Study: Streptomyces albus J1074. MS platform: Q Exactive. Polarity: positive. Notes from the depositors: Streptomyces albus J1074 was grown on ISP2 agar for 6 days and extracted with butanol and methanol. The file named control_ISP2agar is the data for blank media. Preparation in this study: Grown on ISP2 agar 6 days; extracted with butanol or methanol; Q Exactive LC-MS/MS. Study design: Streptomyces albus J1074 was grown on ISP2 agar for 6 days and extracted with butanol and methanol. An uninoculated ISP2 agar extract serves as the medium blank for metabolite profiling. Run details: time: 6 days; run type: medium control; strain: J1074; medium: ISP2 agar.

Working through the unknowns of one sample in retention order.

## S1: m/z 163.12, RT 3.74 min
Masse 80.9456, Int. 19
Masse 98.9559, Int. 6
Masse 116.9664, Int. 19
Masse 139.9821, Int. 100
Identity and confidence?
Likely inorganic or metal-containing ion. (p = 0.80)

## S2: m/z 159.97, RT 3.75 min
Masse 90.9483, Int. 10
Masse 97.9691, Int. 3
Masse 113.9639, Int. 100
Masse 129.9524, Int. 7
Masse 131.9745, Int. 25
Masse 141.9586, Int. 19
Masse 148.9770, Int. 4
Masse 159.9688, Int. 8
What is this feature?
Likely inorganic or metal-containing ion. (p = 0.80)

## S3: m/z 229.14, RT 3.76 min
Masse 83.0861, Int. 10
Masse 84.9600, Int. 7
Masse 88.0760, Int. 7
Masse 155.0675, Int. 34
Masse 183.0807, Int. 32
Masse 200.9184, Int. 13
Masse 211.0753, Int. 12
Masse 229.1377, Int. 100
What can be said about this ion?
No formula scored well. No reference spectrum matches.

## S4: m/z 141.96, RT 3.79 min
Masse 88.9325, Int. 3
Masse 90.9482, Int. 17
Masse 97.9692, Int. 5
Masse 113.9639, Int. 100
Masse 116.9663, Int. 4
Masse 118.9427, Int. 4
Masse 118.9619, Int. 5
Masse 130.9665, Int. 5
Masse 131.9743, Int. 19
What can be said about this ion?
Likely inorganic or metal-containing ion. (p = 0.80)

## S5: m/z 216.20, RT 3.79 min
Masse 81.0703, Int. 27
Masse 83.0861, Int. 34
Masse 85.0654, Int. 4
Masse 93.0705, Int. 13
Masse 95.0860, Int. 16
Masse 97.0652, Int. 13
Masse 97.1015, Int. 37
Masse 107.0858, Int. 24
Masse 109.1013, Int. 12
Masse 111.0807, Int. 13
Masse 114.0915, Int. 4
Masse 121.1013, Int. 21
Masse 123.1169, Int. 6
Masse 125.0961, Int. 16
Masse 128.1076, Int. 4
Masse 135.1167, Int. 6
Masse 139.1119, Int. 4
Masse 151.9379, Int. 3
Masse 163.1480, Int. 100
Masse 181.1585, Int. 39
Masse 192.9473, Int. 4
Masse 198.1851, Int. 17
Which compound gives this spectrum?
No formula scored well. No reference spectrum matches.

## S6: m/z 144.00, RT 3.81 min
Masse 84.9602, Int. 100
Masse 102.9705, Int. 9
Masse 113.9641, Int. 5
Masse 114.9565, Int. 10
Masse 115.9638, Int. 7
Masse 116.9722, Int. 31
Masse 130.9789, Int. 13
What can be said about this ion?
Likely inorganic or metal-containing ion. (p = 0.80)

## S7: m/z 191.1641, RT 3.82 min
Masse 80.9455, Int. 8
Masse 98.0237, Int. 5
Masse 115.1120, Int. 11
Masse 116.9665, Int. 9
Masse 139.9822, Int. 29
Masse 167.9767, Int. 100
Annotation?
Likely inorganic or metal-containing ion. This scan alone may not settle the call. (p = 0.78)

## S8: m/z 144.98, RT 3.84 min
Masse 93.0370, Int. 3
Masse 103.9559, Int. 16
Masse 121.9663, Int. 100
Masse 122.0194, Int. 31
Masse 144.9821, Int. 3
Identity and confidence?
Likely inorganic or metal-containing ion. This scan alone may not settle the call. (p = 0.78)

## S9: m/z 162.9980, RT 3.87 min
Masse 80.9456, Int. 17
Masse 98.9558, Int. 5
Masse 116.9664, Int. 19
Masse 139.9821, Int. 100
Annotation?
Likely inorganic or metal-containing ion. (p = 0.80)

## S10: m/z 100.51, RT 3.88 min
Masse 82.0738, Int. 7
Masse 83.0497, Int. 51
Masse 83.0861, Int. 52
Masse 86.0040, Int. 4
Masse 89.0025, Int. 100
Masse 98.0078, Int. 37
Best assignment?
No formula scored well. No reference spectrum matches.

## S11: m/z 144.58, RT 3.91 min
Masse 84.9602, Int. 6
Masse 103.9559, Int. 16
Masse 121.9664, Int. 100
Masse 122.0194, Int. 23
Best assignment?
Likely inorganic or metal-containing ion. (p = 0.80)

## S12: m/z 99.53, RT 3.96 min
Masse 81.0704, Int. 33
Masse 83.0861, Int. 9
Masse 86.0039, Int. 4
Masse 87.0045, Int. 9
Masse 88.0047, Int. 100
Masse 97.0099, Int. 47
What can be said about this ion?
No formula scored well. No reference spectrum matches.

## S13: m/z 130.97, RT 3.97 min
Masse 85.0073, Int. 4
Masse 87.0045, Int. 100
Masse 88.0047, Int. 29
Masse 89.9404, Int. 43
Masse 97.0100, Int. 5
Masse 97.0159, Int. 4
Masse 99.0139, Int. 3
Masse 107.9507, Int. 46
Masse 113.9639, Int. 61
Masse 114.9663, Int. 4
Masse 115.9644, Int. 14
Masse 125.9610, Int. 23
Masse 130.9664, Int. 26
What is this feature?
Likely inorganic or metal-containing ion. (p = 0.80)

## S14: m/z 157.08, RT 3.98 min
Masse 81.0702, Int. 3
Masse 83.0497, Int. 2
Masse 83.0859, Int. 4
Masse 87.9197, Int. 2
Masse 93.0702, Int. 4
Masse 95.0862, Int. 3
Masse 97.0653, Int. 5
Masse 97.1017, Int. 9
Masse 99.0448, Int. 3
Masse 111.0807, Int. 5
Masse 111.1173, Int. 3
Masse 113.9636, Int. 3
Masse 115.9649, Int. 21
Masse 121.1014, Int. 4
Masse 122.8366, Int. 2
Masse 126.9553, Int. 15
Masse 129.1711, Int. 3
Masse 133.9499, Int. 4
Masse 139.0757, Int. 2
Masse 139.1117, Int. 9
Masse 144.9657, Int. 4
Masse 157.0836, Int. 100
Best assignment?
Fragments with one fitting formula: 121.1014 C9H13+, 97.1017 C7H13+, 95.0862 C7H11+, 93.0702 C7H9+, 83.0859 C6H11+, 81.0702 C6H9+. No formula scored well. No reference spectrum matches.

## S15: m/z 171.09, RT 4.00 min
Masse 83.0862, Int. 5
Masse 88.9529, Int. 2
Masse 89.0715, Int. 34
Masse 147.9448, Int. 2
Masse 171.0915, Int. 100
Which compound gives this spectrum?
Fragments with one fitting formula: 89.0715 C3H9N2O+. No formula scored well. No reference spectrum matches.
